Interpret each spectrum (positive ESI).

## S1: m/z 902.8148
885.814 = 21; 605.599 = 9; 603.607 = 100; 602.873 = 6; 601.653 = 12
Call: The ion is C57H108NO6+. Class: Glycerolipids. A better scan would help confirm this. (p = 0.98). Eluted at 4455 s.
Annotated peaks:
  603.607 = C41H79O2+
  885.814 = C57H107NO5+•

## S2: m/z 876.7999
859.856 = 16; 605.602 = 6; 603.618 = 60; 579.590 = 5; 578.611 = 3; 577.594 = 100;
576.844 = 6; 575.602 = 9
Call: C55H106NO6+; most likely C55H102O6 as [M+NH4]+. No structure assigned. Class: Glycerolipids. A better scan would help confirm this. (p = 0.93). Eluted at 4441 s.
Annotated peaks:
  577.594 = C39H77O2+

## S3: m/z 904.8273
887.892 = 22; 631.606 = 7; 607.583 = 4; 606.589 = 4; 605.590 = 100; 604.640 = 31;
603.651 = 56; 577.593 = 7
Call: Tentative composition C57H110NO6+. Class: Glycerolipids. A better scan would help confirm this. (p = 0.87). Eluted at 4444 s.
Annotated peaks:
  577.593 = C39H77O2+
  604.640 = C41H82NO+
  605.590 = C40H77O3+
  631.606 = C42H79O3+

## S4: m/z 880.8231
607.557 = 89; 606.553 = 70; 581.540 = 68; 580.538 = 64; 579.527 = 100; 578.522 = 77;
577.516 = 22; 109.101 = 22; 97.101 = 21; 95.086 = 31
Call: Tentative composition C55H108NO6+. The selected precursor is its M+2 isotope peak. Eluted at 4309 s.

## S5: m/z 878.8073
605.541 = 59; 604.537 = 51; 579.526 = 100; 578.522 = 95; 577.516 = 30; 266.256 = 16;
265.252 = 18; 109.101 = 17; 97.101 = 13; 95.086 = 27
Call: Tentative composition C55H106NO6+. Class: Glycerolipids. The selected precursor is its M+2 isotope peak. (p = 0.88). Eluted at 4261 s.

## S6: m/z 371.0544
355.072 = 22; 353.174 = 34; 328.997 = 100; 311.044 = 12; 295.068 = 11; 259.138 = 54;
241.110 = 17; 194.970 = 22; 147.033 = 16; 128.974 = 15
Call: Reads as metal adduct ion. A better scan would help confirm this. (p = 0.76). Eluted at 4431 s.

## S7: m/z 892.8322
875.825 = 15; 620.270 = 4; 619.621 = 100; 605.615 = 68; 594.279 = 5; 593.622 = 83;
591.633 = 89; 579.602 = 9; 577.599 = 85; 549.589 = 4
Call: Tentative composition C56H110NO6+. Eluted at 4324 s.

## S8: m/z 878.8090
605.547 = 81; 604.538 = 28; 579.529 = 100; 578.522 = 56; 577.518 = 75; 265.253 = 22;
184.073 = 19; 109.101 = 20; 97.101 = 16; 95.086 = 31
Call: Tentative composition C55H106NO6+. The selected precursor is its M+2 isotope peak. Eluted at 4387 s.

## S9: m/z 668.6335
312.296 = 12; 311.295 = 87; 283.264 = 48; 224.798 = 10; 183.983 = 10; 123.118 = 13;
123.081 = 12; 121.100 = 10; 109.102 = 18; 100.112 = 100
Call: Tentative composition C45H82NO2+. (p = 0.59). Eluted at 4395 s.
Annotated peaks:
  109.102 = C8H13+
  123.081 = C8H11O+
  123.118 = C9H15+
  283.264 = C18H35O2+
  311.295 = C20H39O2+

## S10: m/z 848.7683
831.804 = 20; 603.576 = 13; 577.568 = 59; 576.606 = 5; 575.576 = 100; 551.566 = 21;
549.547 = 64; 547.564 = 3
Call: Tentative composition C53H102NO6+. A better scan would help confirm this. (p = 0.70). Eluted at 4350 s.
Annotated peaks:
  575.576 = C39H75O2+
  576.606 = C39H78NO+

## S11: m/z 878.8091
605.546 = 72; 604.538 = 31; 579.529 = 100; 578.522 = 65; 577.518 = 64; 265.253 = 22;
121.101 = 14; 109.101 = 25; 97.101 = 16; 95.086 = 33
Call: Tentative composition C55H106NO6+. The selected precursor is its M+2 isotope peak. Eluted at 4455 s.

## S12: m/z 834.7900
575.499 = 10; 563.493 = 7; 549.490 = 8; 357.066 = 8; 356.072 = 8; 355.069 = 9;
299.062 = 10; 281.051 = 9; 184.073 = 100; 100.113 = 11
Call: By mass alone: 100.113 C6H14N+. Eluted at 4290 s.

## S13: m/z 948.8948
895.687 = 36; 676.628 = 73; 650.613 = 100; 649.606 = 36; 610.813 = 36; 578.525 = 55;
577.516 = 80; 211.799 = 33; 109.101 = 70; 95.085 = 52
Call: The ion is C60H118NO6+. Eluted at 4396 s.

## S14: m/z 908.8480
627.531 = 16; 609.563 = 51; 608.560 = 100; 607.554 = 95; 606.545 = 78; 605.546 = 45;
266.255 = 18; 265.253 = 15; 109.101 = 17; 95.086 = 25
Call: By mass alone: 109.101 C8H13+, 95.086 C7H11+. Eluted at 4299 s.

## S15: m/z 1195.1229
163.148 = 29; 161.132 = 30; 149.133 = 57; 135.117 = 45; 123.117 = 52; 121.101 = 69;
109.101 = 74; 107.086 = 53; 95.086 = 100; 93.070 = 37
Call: By mass alone: 163.148 C12H19+, 161.132 C12H17+, 149.133 C11H17+, 135.117 C10H15+, 123.117 C9H15+, 121.101 C9H13+, 109.101 C8H13+, 107.086 C8H11+, 95.086 C7H11+, 93.070 C7H9+. Eluted at 4433 s.

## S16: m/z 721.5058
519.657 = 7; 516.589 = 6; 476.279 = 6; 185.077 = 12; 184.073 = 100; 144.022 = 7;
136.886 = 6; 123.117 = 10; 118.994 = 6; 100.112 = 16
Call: By mass alone: 123.117 C9H15+, 100.112 C6H14N+. Eluted at 4436 s.

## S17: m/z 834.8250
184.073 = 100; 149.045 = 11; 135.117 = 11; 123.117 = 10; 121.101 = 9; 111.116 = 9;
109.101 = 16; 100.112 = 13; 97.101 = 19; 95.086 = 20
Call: By mass alone: 135.117 C10H15+, 123.117 C9H15+, 121.101 C9H13+, 111.116 C8H15+, 109.101 C8H13+, 100.112 C6H14N+, 97.101 C7H13+, 95.086 C7H11+. Eluted at 4403 s.

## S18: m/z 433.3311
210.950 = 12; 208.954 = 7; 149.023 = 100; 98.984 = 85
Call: Tentative composition C27H45O4+. (p = 0.58). Eluted at 4419 s.
Structure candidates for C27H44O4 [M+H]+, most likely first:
  2-O-decyl 1-O-nonyl benzene-1,2-dicarboxylate, CCCCCCCCCCOC(=O)c1ccccc1C(=O)OCCCCCCCCC 0.16
  none of these 0.84
Annotated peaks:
  149.023 = C8H5O3+

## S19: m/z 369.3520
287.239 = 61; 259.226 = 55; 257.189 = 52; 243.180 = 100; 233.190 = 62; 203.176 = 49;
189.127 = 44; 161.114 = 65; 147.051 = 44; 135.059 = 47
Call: The ion is C27H45+. A better scan would help confirm this. Much of the strong signal is not assigned to this ion. Eluted at 4387 s.

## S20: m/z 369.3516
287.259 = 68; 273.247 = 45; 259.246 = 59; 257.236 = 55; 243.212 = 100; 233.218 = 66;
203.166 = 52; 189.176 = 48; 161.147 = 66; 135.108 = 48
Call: Tentative composition C27H45+. Much of the strong signal is not assigned to this ion. Eluted at 4322 s.

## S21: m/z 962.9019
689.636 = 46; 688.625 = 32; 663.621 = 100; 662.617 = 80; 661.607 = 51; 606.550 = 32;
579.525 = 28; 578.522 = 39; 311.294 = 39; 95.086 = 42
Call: Tentative composition C61H118NO6+. The selected precursor is its M+2 isotope peak. (p = 0.73). Eluted at 4370 s.

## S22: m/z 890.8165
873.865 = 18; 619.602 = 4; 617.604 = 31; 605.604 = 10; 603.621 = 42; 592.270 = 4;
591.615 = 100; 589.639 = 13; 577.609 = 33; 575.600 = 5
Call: The ion is C56H108NO6+. A better scan would help confirm this. Eluted at 4278 s.

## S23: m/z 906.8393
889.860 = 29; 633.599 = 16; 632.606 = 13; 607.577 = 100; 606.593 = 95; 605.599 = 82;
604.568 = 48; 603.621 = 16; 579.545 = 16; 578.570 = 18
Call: Tentative composition C57H110NO6+. The selected precursor is its M+2 isotope peak. Eluted at 4292 s.

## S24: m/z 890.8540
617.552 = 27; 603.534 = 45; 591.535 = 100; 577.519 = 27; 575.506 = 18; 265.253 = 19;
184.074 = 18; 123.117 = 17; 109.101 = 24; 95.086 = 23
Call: Tentative composition C57H112NO5+. Eluted at 4365 s.
Annotated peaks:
  95.086 = C7H11+
  109.101 = C8H13+
  123.117 = C9H15+
  184.074 = C9H12O4+•
  265.253 = C18H33O+
  577.519 = C37H69O4+
  591.535 = C38H71O4+

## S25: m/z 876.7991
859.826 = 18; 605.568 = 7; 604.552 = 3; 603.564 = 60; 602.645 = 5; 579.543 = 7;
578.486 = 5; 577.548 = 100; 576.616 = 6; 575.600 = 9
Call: The ion is C55H106NO6+. A better scan would help confirm this. Eluted at 4375 s.

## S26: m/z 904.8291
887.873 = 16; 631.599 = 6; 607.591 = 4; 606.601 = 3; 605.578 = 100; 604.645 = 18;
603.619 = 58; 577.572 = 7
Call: The ion is C57H110NO6+. A better scan would help confirm this. Eluted at 4381 s.

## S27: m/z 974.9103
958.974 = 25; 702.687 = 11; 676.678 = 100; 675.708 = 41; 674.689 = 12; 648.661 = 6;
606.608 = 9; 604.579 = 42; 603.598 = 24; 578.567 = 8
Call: Tentative composition C62H120NO6+. Eluted at 4393 s.

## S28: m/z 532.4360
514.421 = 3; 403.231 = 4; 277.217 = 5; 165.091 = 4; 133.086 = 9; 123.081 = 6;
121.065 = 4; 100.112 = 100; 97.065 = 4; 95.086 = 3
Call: Tentative composition C33H58NO4+. A better scan would help confirm this. (p = 0.82). Eluted at 4452 s.
Annotated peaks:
  97.065 = C6H9O+
  100.112 = C6H14N+
  121.065 = C8H9O+
  123.081 = C8H11O+
  165.091 = C10H13O2+
  277.217 = C18H29O2+

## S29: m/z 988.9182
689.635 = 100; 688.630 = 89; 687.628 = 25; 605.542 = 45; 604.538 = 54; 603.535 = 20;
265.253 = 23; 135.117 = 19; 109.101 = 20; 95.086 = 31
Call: Tentative composition C63H120NO6+. The selected precursor is its M+2 isotope peak. (p = 0.81). Eluted at 4375 s.

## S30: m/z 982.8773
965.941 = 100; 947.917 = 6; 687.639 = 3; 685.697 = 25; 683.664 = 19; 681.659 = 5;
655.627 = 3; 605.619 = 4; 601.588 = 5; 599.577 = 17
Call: The ion is C63H116NO6+. A better scan would help confirm this. Much of the strong signal is not assigned to this ion. Eluted at 4318 s.

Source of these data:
Sample origin: Mus musculus
MS platform: LTQ Orbitrap Velos Pro
Study design: Lipidomics of mouse lung after infection with wild-type or mutant H7N9 influenza virus, compared with mock inoculation. Lungs were collected at 1, 2, 4 and 7 days after infection with about 5 biological replicates per group.
Sample: time: 1 days; method: lipidomics LC-MS/MS positive mode, LTQ Orbitrap Velos Pro; material: lung
Study: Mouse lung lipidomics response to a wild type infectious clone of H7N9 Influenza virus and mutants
Keywords: omics, lipidomics, H7N9
